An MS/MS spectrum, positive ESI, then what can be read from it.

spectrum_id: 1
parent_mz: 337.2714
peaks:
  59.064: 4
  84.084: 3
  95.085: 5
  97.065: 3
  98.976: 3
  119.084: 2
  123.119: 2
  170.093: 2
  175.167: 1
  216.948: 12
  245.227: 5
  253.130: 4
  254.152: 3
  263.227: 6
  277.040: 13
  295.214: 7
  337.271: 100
The ion is C21H37O3+. Possibly formed in the source. Elutes at 7.7 min.

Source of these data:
Source: Homo sapiens
This injection: material: plasma
Title: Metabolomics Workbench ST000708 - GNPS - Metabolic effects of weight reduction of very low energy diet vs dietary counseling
